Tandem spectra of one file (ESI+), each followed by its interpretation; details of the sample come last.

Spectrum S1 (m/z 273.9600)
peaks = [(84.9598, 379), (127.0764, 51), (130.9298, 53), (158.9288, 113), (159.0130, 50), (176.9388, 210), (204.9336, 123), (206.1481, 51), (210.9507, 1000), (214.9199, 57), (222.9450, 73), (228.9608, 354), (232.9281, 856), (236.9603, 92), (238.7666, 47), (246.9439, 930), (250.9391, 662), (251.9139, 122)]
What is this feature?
Likely inorganic or metal-containing ion. Estimated probability 0.80. RT 14.3 min.

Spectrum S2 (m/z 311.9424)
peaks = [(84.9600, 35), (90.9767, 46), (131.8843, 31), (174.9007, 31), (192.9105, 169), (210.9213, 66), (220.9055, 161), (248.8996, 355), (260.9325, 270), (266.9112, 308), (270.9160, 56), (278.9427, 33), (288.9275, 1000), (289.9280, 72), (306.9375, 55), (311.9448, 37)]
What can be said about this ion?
Likely inorganic or metal-containing ion. Estimated probability 0.80. RT 13.6 min.

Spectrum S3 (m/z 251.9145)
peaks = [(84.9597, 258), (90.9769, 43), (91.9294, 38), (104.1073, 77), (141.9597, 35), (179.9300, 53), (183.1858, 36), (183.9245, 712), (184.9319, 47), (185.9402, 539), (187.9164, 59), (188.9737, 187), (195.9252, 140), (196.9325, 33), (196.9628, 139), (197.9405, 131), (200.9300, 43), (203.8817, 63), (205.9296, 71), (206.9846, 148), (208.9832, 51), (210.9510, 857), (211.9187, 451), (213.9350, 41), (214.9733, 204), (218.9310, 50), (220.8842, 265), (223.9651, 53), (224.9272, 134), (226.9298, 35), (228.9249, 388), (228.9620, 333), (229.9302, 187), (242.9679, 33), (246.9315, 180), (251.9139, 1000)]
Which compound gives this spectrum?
Likely inorganic or metal-containing ion. Estimated probability 0.80. RT 13.4 min.

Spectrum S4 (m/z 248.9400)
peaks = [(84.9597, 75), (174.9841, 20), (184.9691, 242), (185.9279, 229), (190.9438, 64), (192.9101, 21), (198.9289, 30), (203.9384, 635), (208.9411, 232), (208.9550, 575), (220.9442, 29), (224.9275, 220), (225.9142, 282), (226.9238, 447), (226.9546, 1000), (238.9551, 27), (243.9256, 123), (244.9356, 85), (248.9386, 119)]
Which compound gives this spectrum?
Likely inorganic or metal-containing ion. Estimated probability 0.65. RT 13.7 min.

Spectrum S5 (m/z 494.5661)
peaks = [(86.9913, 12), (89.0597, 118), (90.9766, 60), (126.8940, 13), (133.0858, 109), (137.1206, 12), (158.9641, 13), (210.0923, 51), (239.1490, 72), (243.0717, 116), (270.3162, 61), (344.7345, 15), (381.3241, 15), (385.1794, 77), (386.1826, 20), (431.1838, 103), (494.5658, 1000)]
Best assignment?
Low-mass fragments fit 133.0858 C6H13O3+, 89.0597 C4H9O2+. Possible markers: 133.0858 (polyethylene glycol unit), 89.0597 (polyethylene glycol unit). No formula scored well. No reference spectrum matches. RT 11.7 min.

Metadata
Source given for the study: environmental samples
Mass spectrometer: Q Exactive
Preparation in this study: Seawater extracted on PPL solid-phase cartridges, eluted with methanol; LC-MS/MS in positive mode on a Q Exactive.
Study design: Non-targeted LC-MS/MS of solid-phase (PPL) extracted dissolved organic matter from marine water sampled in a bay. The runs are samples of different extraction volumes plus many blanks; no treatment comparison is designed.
Method: positive mode
Extract: PPL solid-phase extraction
Material: seawater dissolved organic matter
Dataset: Marine DOM Hawaii K-Bay Survey
Keywords: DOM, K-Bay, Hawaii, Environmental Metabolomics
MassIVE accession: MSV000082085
